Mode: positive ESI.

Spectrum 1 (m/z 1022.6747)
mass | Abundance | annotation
546.8857 | 5 | 
424.2434 | 6 | 
356.2456 | 8 | 
338.2353 | 6 | C20H28N5+
328.1873 | 7 | C15H26N3O5+
245.1880 | 5 | 
229.1204 | 5 | C11H13N6+
227.1762 | 11 | C12H23N2O2+
201.1238 | 25 | C9H17N2O3+
199.1814 | 30 | C11H23N2O+
102.0555 | 5 | C4H8NO2+
86.0968 | 100 | C5H12N+
84.0450 | 11 | C4H6NO+
72.0813 | 21 | C4H10N+
Assignment: Ion C52H92N7O13+, likely [M+H]+ of C52H91N7O13; structure open. Likely class: Peptidomimetics. Retention 622 s.
Structure candidates for C52H91N7O13 [M+H]+, most likely first: Surfactin B, CC(C)CCCCCCCCC1CC(=O)NC(CCC(=O)O)C(=O)NC(CC(C)C)C(=O)NC(CC(C)C)C(=O)NC(C(C)C)C(=O)NC(CC(=O)O)C(=O)NC(CC(C)C)C(=O)NC(CC(C)C)C(=O)O1, p=0.30 | CCC(C)CCCCCCCC1CC(=O)NC(CCC(=O)O)C(=O)NC(CC(C)C)C(=O)NC(CC(C)C)C(=O)NC(C(C)C)C(=O)NC(CC(=O)O)C(=O)NC(CC(C)C)C(=O)NC(CC(C)C)C(=O)O1, p=0.13 | CCC(C)C1NC(=O)C(CC(C)C)NC(=O)C(CC(=O)O)NC(=O)C(C(C)C)NC(=O)C(CC(C)C)NC(=O)C(CC(C)C)NC(=O)C(CCC(=O)O)NC(=O)CC(CCCCCCCCC(C)C)OC1=O, p=0.12 | Surfactin, CCCCCCCCCCCC1CC(=O)NC(CCC(=O)O)C(=O)NC(CC(C)C)C(=O)NC(CC(C)C)C(=O)NC(C(C)C)C(=O)NC(CC(=O)O)C(=O)NC(CC(C)C)C(=O)NC(CC(C)C)C(=O)O1, p=0.10 | other, p=0.35

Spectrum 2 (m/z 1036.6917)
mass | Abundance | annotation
370.2611 | 8 | 
352.2502 | 10 | 
328.1866 | 6 | C15H26N3O5+
245.1862 | 6 | C12H25N2O3+
229.1186 | 6 | C10H17N2O4+
227.1774 | 24 | 
201.1241 | 27 | C9H17N2O3+
199.1808 | 27 | C11H23N2O+
183.1128 | 7 | C9H15N2O2+
130.0500 | 6 | C5H8NO3+
102.0552 | 12 | C4H8NO2+
86.0968 | 100 | C5H12N+
84.0448 | 22 | C4H6NO+
72.0811 | 12 | C4H10N+
Assignment: Ion C53H94N7O13+, likely [M+H]+ of C53H93N7O13; structure open. Likely class: Peptidomimetics. Retention 622 s.
Structure candidates for C53H93N7O13 [M+H]+, most likely first: Surfactin C, CC(C)CCCCCCCCCC1CC(O)=NC(CCC(=O)O)C(O)=NC(CC(C)C)C(O)=NC(CC(C)C)C(O)=NC(C(C)C)C(O)=NC(CC(=O)O)C(O)=NC(CC(C)C)C(O)=NC(CC(C)C)C(=O)O1, p=0.30 | CCCCCCCCCCCCC1CC(=O)NC(CCC(=O)O)C(=O)NC(CC(C)C)C(=O)NC(CC(C)C)C(=O)NC(C(C)C)C(=O)NC(CC(=O)O)C(=O)NC(CC(C)C)C(=O)NC(CC(C)C)C(=O)O1, p=0.08 | CCC(C)CCCCCCCCC1CC(O)=NC(CCC(=O)O)C(O)=NC(CC(C)C)C(O)=NC(CC(C)C)C(O)=NC(C(C)C)C(O)=NC(CC(=O)O)C(O)=NC(CC(C)C)C(O)=NC(CC(C)C)C(=O)O1, p=0.07 | CCC(C)CCCCCCCCC1CC(=O)NC(CCC(=O)O)C(=O)NC(CC(C)C)C(=O)NC(CC(C)C)C(=O)NC(C(C)C)C(=O)NC(CC(=O)O)C(=O)NC(CC(C)C)C(=O)NC(C(C)CC)C(=O)O1, p=0.05 | [Ile7]-surfactin, CCC(C)C1NC(=O)C(CC(C)C)NC(=O)C(CC(=O)O)NC(=O)C(C(C)C)NC(=O)C(CC(C)C)NC(=O)C(CC(C)C)NC(=O)C(CCC(=O)O)NC(=O)CC(CCCCCCCCCC(C)C)OC1=O, p=0.04 | other, p=0.46

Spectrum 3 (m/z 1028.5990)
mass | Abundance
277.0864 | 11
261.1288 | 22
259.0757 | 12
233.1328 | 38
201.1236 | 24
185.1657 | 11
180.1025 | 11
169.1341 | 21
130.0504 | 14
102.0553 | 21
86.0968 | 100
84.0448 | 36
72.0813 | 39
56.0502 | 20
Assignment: Small ions: 169.1341 C9H17N2O+, 130.0504 C5H8NO3+, 102.0553 C4H8NO2+, 86.0968 C5H12N+, 84.0448 C4H6NO+, 72.0813 C4H10N+, 56.0502 C3H6N+. Commonly read as 86.0968 (leucine or isoleucine immonium), 84.0448 (glutamate or glutamine fragment), though other structures fit. Retention 623 s.

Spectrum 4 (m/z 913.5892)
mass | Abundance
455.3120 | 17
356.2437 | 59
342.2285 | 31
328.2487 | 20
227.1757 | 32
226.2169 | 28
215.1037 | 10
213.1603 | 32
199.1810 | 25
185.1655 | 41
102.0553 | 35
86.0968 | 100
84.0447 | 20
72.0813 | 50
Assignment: Small ions: 102.0553 C4H8NO2+, 86.0968 C5H12N+, 84.0447 C4H6NO+, 72.0813 C4H10N+. Commonly read as 86.0968 (leucine or isoleucine immonium), 84.0447 (glutamate or glutamine fragment), though other structures fit. Retention 623 s.

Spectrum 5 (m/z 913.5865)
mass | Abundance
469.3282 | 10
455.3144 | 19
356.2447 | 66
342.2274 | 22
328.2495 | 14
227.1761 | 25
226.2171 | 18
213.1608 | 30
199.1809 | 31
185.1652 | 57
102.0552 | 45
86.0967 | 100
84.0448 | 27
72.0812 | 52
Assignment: Small ions: 102.0552 C4H8NO2+, 86.0967 C5H12N+, 84.0448 C4H6NO+, 72.0812 C4H10N+. Commonly read as 86.0967 (leucine or isoleucine immonium), 84.0448 (glutamate or glutamine fragment), though other structures fit. Retention 623 s.

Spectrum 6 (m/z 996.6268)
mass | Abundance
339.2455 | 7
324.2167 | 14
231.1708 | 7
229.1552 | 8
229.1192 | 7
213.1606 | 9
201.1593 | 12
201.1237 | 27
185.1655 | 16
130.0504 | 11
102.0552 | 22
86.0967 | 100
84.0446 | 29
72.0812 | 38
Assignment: Small ions: 130.0504 C5H8NO3+, 102.0552 C4H8NO2+, 86.0967 C5H12N+, 84.0446 C4H6NO+, 72.0812 C4H10N+. Commonly read as 86.0967 (leucine or isoleucine immonium), 84.0446 (glutamate or glutamine fragment), though other structures fit. Retention 623 s.

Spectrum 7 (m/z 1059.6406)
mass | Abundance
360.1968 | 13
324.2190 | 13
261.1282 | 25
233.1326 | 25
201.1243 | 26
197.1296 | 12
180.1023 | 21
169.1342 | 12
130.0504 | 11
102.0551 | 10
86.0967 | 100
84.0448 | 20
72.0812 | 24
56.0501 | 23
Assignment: Small ions: 169.1342 C9H17N2O+, 130.0504 C5H8NO3+, 102.0551 C4H8NO2+, 86.0967 C5H12N+, 84.0448 C4H6NO+, 72.0812 C4H10N+, 56.0501 C3H6N+. Commonly read as 86.0967 (leucine or isoleucine immonium), 84.0448 (glutamate or glutamine fragment), though other structures fit. Retention 625 s.

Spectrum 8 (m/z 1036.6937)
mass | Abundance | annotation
352.2503 | 5 | 
328.1874 | 6 | C15H26N3O5+
240.2328 | 5 | C15H30NO+
229.1188 | 8 | C10H17N2O4+
227.1764 | 18 | C12H23N2O2+
201.1240 | 18 | C9H17N2O3+
199.1810 | 31 | C11H23N2O+
185.1650 | 7 | C10H21N2O+
170.1170 | 5 | 
130.0505 | 4 | C5H8NO3+
102.0553 | 9 | C4H8NO2+
86.0968 | 100 | C5H12N+
84.0447 | 16 | C4H6NO+
72.0814 | 9 | C4H10N+
Assignment: Ion C53H94N7O13+, likely [M+H]+ of C53H93N7O13; structure open. Likely class: Peptidomimetics. Retention 625 s.
Structure candidates for C53H93N7O13 [M+H]+, most likely first: Surfactin C, CC(C)CCCCCCCCCC1CC(O)=NC(CCC(=O)O)C(O)=NC(CC(C)C)C(O)=NC(CC(C)C)C(O)=NC(C(C)C)C(O)=NC(CC(=O)O)C(O)=NC(CC(C)C)C(O)=NC(CC(C)C)C(=O)O1, p=0.30 | CCCCCCCCCCCCC1CC(=O)NC(CCC(=O)O)C(=O)NC(CC(C)C)C(=O)NC(CC(C)C)C(=O)NC(C(C)C)C(=O)NC(CC(=O)O)C(=O)NC(CC(C)C)C(=O)NC(CC(C)C)C(=O)O1, p=0.08 | CCC(C)CCCCCCCCC1CC(O)=NC(CCC(=O)O)C(O)=NC(CC(C)C)C(O)=NC(CC(C)C)C(O)=NC(C(C)C)C(O)=NC(CC(=O)O)C(O)=NC(CC(C)C)C(O)=NC(CC(C)C)C(=O)O1, p=0.07 | CCC(C)CCCCCCCCC1CC(=O)NC(CCC(=O)O)C(=O)NC(CC(C)C)C(=O)NC(CC(C)C)C(=O)NC(C(C)C)C(=O)NC(CC(=O)O)C(=O)NC(CC(C)C)C(=O)NC(C(C)CC)C(=O)O1, p=0.05 | [Ile7]-surfactin, CCC(C)C1NC(=O)C(CC(C)C)NC(=O)C(CC(=O)O)NC(=O)C(C(C)C)NC(=O)C(CC(C)C)NC(=O)C(CC(C)C)NC(=O)C(CCC(=O)O)NC(=O)CC(CCCCCCCCCC(C)C)OC1=O, p=0.04 | other, p=0.46

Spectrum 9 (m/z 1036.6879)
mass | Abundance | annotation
352.2503 | 5 | 
352.2121 | 5 | C19H30NO5+
342.2061 | 5 | 
245.1883 | 7 | 
229.1193 | 6 | 
227.1758 | 19 | C12H23N2O2+
201.1242 | 21 | C9H17N2O3+
199.1814 | 26 | C11H23N2O+
185.1661 | 7 | C10H21N2O+
183.1140 | 6 | C9H15N2O2+
102.0554 | 9 | C4H8NO2+
86.0968 | 100 | C5H12N+
84.0445 | 15 | C4H6NO+
72.0815 | 15 | C4H10N+
Assignment: Ion C53H94N7O13+, likely [M+H]+ of C53H93N7O13; structure open. Likely class: Peptidomimetics. Retention 626 s.
Structure candidates for C53H93N7O13 [M+H]+, most likely first: Surfactin C, CC(C)CCCCCCCCCC1CC(O)=NC(CCC(=O)O)C(O)=NC(CC(C)C)C(O)=NC(CC(C)C)C(O)=NC(C(C)C)C(O)=NC(CC(=O)O)C(O)=NC(CC(C)C)C(O)=NC(CC(C)C)C(=O)O1, p=0.30 | CCCCCCCCCCCCC1CC(=O)NC(CCC(=O)O)C(=O)NC(CC(C)C)C(=O)NC(CC(C)C)C(=O)NC(C(C)C)C(=O)NC(CC(=O)O)C(=O)NC(CC(C)C)C(=O)NC(CC(C)C)C(=O)O1, p=0.08 | CCC(C)CCCCCCCCC1CC(O)=NC(CCC(=O)O)C(O)=NC(CC(C)C)C(O)=NC(CC(C)C)C(O)=NC(C(C)C)C(O)=NC(CC(=O)O)C(O)=NC(CC(C)C)C(O)=NC(CC(C)C)C(=O)O1, p=0.07 | CCC(C)CCCCCCCCC1CC(=O)NC(CCC(=O)O)C(=O)NC(CC(C)C)C(=O)NC(CC(C)C)C(=O)NC(C(C)C)C(=O)NC(CC(=O)O)C(=O)NC(CC(C)C)C(=O)NC(C(C)CC)C(=O)O1, p=0.05 | [Ile7]-surfactin, CCC(C)C1NC(=O)C(CC(C)C)NC(=O)C(CC(=O)O)NC(=O)C(C(C)C)NC(=O)C(CC(C)C)NC(=O)C(CC(C)C)NC(=O)C(CCC(=O)O)NC(=O)CC(CCCCCCCCCC(C)C)OC1=O, p=0.04 | other, p=0.46

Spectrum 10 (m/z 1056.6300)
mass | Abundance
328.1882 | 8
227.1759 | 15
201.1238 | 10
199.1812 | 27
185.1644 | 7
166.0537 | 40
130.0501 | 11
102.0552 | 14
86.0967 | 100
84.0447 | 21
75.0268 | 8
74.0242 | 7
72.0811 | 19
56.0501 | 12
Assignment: Small ions: 130.0501 C5H8NO3+, 102.0552 C4H8NO2+, 86.0967 C5H12N+, 84.0447 C4H6NO+, 74.0242 C2H4NO2+, 72.0811 C4H10N+, 56.0501 C3H6N+. Commonly read as 86.0967 (leucine or isoleucine immonium), 84.0447 (glutamate or glutamine fragment), though other structures fit. Retention 628 s.

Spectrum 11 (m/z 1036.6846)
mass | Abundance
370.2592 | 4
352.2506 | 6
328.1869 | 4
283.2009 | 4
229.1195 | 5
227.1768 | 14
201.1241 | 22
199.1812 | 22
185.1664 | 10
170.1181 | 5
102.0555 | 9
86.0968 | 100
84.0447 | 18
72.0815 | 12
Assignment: Small ions: 102.0555 C4H8NO2+, 86.0968 C5H12N+, 84.0447 C4H6NO+, 72.0815 C4H10N+. Commonly read as 86.0968 (leucine or isoleucine immonium), 84.0447 (glutamate or glutamine fragment), though other structures fit. Retention 629 s.

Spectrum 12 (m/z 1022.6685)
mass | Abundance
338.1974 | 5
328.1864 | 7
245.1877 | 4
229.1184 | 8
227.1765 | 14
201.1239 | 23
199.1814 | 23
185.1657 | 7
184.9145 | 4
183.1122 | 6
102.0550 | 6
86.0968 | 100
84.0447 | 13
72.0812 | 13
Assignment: Small ions: 102.0550 C4H8NO2+, 86.0968 C5H12N+, 84.0447 C4H6NO+, 72.0812 C4H10N+. Commonly read as 86.0968 (leucine or isoleucine immonium), though other structures fit. Retention 629 s.

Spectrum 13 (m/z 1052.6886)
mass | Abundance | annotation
368.2447 | 9 | 
350.2337 | 7 | 
328.1880 | 9 | 
245.1876 | 5 | C12H25N2O3+
229.1198 | 6 | 
227.1759 | 27 | C12H23N2O2+
201.1239 | 23 | C9H17N2O3+
199.1810 | 26 | C11H23N2O+
185.1654 | 7 | C10H21N2O+
130.0504 | 9 | C5H8NO3+
102.0553 | 12 | C4H8NO2+
86.0967 | 100 | C5H12N+
84.0447 | 14 | C4H6NO+
72.0813 | 16 | C4H10N+
Assignment: Ion C53H94N7O14+, likely [M+NH4]+ of C53H90N6O14; structure open. Likely class: Peptidomimetics. Retention 629 s.

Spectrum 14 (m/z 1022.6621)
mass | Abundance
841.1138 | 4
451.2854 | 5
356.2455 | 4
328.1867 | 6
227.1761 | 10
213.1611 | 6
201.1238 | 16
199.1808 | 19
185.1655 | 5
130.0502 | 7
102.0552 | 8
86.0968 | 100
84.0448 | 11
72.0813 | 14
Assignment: Small ions: 130.0502 C5H8NO3+, 102.0552 C4H8NO2+, 86.0968 C5H12N+, 84.0448 C4H6NO+, 72.0813 C4H10N+. Commonly read as 86.0968 (leucine or isoleucine immonium), though other structures fit. Retention 630 s.

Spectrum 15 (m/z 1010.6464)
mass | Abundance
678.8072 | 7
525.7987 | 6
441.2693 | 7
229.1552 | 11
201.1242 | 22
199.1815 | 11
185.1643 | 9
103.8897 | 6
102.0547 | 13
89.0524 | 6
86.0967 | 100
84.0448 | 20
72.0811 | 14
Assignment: Small ions: 102.0547 C4H8NO2+, 86.0967 C5H12N+, 84.0448 C4H6NO+, 72.0811 C4H10N+. Commonly read as 86.0967 (leucine or isoleucine immonium), 84.0448 (glutamate or glutamine fragment), though other structures fit. Retention 630 s.

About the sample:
Source given for the study: AH 48
Instrument: Q Exactive
Project: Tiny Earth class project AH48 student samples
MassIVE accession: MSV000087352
